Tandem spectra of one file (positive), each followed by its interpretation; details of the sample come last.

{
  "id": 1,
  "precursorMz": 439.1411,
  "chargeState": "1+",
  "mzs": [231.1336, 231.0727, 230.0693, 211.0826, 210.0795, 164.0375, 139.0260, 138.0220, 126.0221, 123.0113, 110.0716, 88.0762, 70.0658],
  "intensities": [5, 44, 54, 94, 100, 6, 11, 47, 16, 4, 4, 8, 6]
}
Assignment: Low-mass fragments fit 88.0762 C4H10NO+, 70.0658 C4H8N+. tR 1.3 min.

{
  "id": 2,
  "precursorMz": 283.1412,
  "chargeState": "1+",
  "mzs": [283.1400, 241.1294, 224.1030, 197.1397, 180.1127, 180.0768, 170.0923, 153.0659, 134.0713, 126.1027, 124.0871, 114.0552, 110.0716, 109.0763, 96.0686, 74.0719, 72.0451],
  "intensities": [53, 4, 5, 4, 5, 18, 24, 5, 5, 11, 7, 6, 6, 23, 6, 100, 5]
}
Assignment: Ion C12H19N4O4+, likely [M+H]+ of C12H18N4O4; structure open. Estimated probability 0.88. tR 1.3 min.
Peak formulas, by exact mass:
72.0451: C3H6NO+
109.0763: C6H9N2+ loss of C6H10N2O4
110.0716: C5H8N3+ loss of C7H11NO4
114.0552: C5H8NO2+ loss of C7H11N3O2
124.0871: C6H10N3+ loss of C6H9NO4
126.1027: C6H12N3+ loss of C6H7NO4
134.0713: C7H8N3+ loss of C5H11NO4
153.0659: C7H9N2O2+ loss of C5H10N2O2
170.0923: C7H12N3O2+ loss of C5H7NO2
180.0768: C8H10N3O2+ loss of C4H9NO2
180.1127: C9H14N3O+ loss of C3H5NO3
197.1397: C9H17N4O+ loss of C3H2O3
224.1030: C10H14N3O3+ loss of C2H5NO
241.1294: C10H17N4O3+ loss of C2H2O
283.1400: precursor
Possible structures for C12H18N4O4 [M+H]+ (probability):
19% CC(=O)NCCC(=O)NC(Cc1cncn1C)C(=O)O (in silico)
81% not listed

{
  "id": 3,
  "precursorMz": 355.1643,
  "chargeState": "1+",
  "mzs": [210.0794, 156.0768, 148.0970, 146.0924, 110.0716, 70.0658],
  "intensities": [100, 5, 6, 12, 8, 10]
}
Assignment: Formula candidates: C20H23N2O4+, score 0.16. Low-mass fragments fit 148.0970 C6H14NO3+, 146.0924 C5H12N3O2+, 110.0716 C5H8N3+, 70.0658 C4H8N+. tR 1.3 min.

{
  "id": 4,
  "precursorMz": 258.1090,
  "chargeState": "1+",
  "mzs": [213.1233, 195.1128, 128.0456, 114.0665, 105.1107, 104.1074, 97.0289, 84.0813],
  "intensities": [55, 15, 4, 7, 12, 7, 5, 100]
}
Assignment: Ion formula probably C8H21NO6P+. A better scan would help confirm this. Estimated probability 0.70. tR 1.4 min.
Peak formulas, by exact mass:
84.0813: C5H10N+ loss of C3H11O6P
97.0289: C5H5O2+ loss of C3H16NO4P
104.1074: C5H14NO+ loss of C3H7O5P

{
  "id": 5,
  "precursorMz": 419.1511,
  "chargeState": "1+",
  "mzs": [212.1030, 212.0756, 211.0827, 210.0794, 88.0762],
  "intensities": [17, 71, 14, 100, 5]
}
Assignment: The ion is C14H31N2O8S2+. tR 1.4 min.

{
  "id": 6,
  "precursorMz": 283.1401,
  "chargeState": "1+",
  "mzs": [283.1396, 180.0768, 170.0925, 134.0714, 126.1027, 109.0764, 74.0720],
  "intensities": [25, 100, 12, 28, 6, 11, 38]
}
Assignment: Ion C12H19N4O4+, likely [M+H]+ of C12H18N4O4; structure open. Estimated probability 0.88. tR 1.4 min.
Peak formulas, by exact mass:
109.0764: C6H9N2+ loss of C6H10N2O4
126.1027: C6H12N3+ loss of C6H7NO4
134.0714: C7H8N3+ loss of C5H11NO4
170.0925: C7H12N3O2+ loss of C5H7NO2
180.0768: C8H10N3O2+ loss of C4H9NO2
283.1396: precursor
Possible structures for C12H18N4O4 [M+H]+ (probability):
19% CC(=O)NCCC(=O)NC(Cc1cncn1C)C(=O)O (in silico)
81% not listed

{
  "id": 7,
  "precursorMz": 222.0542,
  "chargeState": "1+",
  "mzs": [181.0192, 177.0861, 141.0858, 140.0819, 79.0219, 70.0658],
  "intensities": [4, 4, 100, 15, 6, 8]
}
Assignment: Low-mass fragments fit 140.0819 C6H10N3O+, 70.0658 C4H8N+. tR 1.4 min.

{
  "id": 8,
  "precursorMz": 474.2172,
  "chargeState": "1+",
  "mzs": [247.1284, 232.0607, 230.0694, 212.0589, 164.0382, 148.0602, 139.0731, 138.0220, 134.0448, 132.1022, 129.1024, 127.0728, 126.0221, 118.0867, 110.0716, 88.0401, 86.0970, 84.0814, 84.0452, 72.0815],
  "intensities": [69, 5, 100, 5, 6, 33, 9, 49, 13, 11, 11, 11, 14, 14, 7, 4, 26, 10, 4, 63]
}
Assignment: Low-mass fragments fit 132.1022 C6H14NO2+, 129.1024 C6H13N2O+, 118.0867 C5H12NO2+, 110.0716 C5H8N3+, 86.0970 C5H12N+, 84.0814 C5H10N+, 72.0815 C4H10N+. tR 1.5 min.

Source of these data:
Mass spectrometer: Q Exactive
Extract: methanol
Medium: SY
Run type: medium control
Project: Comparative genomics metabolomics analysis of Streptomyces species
